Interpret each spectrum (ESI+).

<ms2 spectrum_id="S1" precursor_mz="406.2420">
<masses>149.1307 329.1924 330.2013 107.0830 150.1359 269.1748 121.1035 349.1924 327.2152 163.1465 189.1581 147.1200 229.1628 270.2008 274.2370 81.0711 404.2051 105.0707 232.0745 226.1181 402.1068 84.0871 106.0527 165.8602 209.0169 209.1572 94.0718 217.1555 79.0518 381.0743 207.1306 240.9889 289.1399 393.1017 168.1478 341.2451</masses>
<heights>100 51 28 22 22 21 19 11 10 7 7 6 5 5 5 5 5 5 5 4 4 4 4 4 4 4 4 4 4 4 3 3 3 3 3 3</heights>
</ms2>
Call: Tentative composition C19H36NO8+. A better scan would help confirm this. Much of the strong signal is not assigned to this ion. Retention 5.2 min.

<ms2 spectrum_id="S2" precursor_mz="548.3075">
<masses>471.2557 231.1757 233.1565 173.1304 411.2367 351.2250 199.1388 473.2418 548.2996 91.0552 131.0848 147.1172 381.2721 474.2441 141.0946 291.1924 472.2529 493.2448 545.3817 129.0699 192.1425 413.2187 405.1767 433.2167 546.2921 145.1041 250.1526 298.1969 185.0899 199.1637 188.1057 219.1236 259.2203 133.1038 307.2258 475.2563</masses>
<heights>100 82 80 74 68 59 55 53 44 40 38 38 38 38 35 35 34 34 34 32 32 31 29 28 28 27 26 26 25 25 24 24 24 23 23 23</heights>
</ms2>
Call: Tentative composition C26H46NO11+. A better scan would help confirm this. Retention 5.1 min.

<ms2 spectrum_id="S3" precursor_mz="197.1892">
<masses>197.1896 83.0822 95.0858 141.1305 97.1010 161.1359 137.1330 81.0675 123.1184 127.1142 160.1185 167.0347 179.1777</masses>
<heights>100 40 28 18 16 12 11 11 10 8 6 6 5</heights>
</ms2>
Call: Ion formula C13H25O+; adduct and structure open. A better scan would help confirm this. Retention 5.4 min.

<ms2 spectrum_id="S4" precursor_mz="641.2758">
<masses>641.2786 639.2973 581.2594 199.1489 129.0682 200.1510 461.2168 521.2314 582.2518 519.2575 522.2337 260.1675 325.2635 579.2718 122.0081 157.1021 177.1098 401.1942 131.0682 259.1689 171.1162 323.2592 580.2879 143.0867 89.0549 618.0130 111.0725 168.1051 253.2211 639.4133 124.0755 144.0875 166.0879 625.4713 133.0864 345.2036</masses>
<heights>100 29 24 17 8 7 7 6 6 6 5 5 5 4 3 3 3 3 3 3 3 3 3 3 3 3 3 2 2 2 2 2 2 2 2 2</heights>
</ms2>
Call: Fragments with one fitting formula: 171.1162 C13H15+, 133.0864 C6H13O3+. Retention 5.2 min.

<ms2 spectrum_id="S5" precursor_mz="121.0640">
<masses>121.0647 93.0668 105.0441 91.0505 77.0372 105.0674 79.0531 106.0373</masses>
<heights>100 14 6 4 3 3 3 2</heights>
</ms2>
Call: Tentative composition C8H9O+. May be an in-source fragment. Retention 5.2 min.

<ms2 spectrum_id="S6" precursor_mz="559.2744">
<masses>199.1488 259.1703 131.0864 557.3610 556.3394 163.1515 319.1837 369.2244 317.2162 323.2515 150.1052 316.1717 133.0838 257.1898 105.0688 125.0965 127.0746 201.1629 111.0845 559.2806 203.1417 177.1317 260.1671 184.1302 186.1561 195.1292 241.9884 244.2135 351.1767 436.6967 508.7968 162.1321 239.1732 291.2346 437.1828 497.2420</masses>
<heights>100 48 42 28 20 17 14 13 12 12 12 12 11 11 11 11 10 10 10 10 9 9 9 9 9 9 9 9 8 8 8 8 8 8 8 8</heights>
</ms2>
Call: Tentative composition C27H43O12+. A better scan would help confirm this. Retention 5.3 min.

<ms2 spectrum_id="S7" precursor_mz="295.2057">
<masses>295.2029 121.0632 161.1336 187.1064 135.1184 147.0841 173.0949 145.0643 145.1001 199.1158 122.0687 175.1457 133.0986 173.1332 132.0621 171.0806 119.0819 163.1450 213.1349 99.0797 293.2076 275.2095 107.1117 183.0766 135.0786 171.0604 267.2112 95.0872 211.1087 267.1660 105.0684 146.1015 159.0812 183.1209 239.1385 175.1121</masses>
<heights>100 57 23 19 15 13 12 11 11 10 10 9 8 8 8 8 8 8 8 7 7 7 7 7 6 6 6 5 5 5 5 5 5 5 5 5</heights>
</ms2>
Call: Tentative composition C21H27O+. Retention 5.2 min.

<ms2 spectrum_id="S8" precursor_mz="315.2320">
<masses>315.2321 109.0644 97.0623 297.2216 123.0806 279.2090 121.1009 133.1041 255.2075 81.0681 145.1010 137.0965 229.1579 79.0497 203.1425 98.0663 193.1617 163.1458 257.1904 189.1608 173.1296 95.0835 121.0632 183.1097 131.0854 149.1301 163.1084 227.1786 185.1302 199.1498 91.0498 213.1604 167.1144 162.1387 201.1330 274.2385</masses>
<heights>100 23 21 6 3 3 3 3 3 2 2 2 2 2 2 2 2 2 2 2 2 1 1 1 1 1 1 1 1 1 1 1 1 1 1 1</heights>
<annotation>"C21H31O2+ precursor" "C7H9O+" "" "C21H29O+ (H2O lost)" "C8H11O+" "C21H27+ (2 H2O lost)" "C9H13+" "" "" "" "C11H13+" "C9H13O+" "C16H21O+ (C5H10O lost)" "" "C14H19O+" "" "" "" "C18H25O+ (C3H6O lost)" "" "" "" "" "" "C10H11+" "" "" "C17H23+ (C4H8O2 lost)" "" "" "" "" "" "" "" ""</annotation>
</ms2>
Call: [M+H]+ of C21H30O2; best candidate, uncertain: progesterone, CC(=O)C1CCC2C3CCC4=CC(=O)CCC4(C)C3CCC12C. Estimated probability 0.52. Retention 5.5 min.
Structure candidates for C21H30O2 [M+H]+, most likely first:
  progesterone, CC(=O)C1CCC2C3CCC4=CC(=O)CCC4(C)C3CCC12C (52%)
  CC(=O)C1CCC2C1CCC1(C)C2CCC2=CC(=O)CCC21C (16%)
  CC(=O)C1CCC2C3CCC4=CC(=O)CCC4C3(C)CCC12C (6%)
  CC(=O)C1CCC2C3CCC4=CCC(=O)CC4(C)C3CCC12C (4%)
  other (22%)

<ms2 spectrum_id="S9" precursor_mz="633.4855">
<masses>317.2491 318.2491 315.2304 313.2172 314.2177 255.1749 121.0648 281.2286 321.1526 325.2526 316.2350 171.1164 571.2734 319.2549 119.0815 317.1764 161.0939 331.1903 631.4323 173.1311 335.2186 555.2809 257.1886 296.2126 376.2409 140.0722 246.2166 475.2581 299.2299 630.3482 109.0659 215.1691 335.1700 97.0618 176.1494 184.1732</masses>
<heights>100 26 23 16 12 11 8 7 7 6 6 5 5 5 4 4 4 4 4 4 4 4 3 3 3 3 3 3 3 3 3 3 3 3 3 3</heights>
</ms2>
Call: The ion at 317.2491 would be the monomer if this is a proton-bound dimer. Fragments with one fitting formula: 171.1164 C13H15+, 121.0648 C8H9O+. Retention 5.2 min.

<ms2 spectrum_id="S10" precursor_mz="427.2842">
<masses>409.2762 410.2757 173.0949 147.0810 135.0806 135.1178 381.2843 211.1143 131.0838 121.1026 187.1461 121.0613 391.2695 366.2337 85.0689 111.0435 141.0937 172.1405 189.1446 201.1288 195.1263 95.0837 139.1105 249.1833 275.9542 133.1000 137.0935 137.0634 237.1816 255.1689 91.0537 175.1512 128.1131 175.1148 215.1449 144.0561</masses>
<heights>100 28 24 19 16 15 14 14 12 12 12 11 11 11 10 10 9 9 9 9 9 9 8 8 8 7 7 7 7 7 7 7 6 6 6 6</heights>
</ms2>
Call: Tentative composition C27H39O4+. A better scan would help confirm this. Retention 5.5 min.

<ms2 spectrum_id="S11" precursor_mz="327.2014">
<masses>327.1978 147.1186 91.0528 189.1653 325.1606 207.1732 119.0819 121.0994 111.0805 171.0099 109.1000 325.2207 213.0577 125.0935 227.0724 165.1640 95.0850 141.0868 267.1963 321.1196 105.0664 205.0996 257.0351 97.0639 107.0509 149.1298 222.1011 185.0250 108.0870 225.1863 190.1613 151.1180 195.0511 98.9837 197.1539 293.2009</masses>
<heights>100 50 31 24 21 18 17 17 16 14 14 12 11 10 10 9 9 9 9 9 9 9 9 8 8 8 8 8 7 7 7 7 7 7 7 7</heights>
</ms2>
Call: Fragments with one fitting formula: 111.0805 C7H11O+, 95.0850 C7H11+. Retention 5.4 min.

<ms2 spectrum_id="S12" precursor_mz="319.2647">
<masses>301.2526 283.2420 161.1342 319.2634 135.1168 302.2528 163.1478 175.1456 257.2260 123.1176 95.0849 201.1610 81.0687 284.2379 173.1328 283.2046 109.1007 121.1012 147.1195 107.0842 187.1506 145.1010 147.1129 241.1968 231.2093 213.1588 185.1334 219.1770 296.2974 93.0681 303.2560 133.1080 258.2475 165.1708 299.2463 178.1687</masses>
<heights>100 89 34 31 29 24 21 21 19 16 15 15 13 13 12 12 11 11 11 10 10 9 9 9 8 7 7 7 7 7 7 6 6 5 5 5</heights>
<annotation>"C21H33O+ (H2O lost)" "C21H31+ (2 H2O lost)" "" "C21H35O2+ precursor" "C10H15+" "" "C12H19+" "" "C19H29+ (C2H6O2 lost)" "" "C7H11+" "" "C6H9+" "" "C13H17+" "" "C8H13+" "C9H13+" "" "C8H11+" "" "C11H13+" "" "" "C17H27+ (C4H8O2 lost)" "" "" "" "" "" "" "" "" "" "" ""</annotation>
</ms2>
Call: [M+H]+ of C21H34O2; a weak lead is 3alpha-hydroxy-5alpha-pregnan-20-one, CC(=O)C1CCC2C3CCC4CC(O)CCC4(C)C3CCC12C or something close to it. Class: Steroids and steroid derivatives. Estimated probability 0.51. Retention 5.6 min.
Structure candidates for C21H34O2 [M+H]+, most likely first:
  3alpha-hydroxy-5alpha-pregnan-20-one, CC(=O)C1CCC2C3CCC4CC(O)CCC4(C)C3CCC12C (32%)
  CC(=O)C1CCC2C3CCC4CC(C)(O)CCC4C3CCC12C (6%)
  CC(=O)C1CCC2C3CCC4(C)CC(O)CCC4C3CCC12C (4%)
  CC=C1CCC2C3CCC4CC(O)CCC4(C)C3C(O)CC12C (3%)
  other (55%)

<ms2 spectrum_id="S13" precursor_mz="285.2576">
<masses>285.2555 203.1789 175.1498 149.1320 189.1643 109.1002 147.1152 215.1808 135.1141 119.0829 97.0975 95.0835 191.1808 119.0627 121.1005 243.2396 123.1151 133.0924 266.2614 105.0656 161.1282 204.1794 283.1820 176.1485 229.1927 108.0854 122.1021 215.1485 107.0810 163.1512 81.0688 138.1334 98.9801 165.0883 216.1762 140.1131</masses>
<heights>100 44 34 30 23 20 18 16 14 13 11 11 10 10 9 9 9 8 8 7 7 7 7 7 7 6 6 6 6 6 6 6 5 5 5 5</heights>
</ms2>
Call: Tentative composition C21H33+. A better scan would help confirm this. Retention 5.5 min.

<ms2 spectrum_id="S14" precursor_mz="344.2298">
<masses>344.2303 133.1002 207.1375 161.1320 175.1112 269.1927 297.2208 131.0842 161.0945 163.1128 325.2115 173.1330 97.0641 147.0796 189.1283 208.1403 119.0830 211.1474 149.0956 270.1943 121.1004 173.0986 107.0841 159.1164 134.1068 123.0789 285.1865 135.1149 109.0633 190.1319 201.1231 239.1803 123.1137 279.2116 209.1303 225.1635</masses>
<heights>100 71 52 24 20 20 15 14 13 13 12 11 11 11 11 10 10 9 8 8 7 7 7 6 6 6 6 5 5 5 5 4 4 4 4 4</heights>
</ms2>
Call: Fragments with one fitting formula: 173.1330 C13H17+, 161.1320 C12H17+, 159.1164 C12H15+, 133.1002 C10H13+, 121.1004 C9H13+. Retention 5.1 min.

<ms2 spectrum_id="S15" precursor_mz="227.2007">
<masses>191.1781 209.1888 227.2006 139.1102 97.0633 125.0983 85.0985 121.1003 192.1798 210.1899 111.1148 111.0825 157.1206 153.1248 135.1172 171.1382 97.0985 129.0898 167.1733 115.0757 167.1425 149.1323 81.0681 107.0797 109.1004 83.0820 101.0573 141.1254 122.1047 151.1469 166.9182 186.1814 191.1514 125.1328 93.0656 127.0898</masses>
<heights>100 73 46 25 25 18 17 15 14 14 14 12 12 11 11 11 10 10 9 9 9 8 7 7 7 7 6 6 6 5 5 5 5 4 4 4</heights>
<annotation>"C14H23+ (2 H2O lost)" "C14H25O+ (H2O lost)" "C14H27O2+ precursor" "" "" "" "" "C9H13+" "" "" "" "" "" "" "" "C10H19O2+ (C4H8 lost)" "" "C7H13O2+ (C7H14 lost)" "" "C6H11O2+" "C11H19O+ (C3H8O lost)" "C11H17+ (C3H10O2 lost)" "" "" "C8H13+" "" "" "" "" "C11H19+ (C3H8O2 lost)" "" "" "" "C9H17+" "" ""</annotation>
</ms2>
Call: Likely formula C14H26O2 ([M+H]+, ion C14H27O2+). A better scan would help confirm this. Estimated probability 0.89. Retention 5.3 min.

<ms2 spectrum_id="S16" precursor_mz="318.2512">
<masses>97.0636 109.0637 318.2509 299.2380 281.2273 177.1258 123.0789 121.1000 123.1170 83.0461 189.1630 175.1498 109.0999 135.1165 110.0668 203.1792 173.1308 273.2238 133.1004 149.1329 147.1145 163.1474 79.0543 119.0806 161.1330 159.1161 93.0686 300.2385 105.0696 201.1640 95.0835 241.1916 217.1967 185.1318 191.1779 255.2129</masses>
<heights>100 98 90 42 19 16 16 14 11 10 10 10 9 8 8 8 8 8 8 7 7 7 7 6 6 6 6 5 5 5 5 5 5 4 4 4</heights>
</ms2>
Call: Ion formula C21H33O2+; adduct and structure open. The selected precursor is its M+1 isotope peak. Estimated probability 0.93. Retention 5.2 min.

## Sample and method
Organism or sample type: Homo sapiens
Instrument: maXis
Study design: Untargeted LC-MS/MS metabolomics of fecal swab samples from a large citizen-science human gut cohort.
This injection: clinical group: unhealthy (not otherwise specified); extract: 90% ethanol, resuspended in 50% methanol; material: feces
Data set: AmericanGut3K dataset
Repository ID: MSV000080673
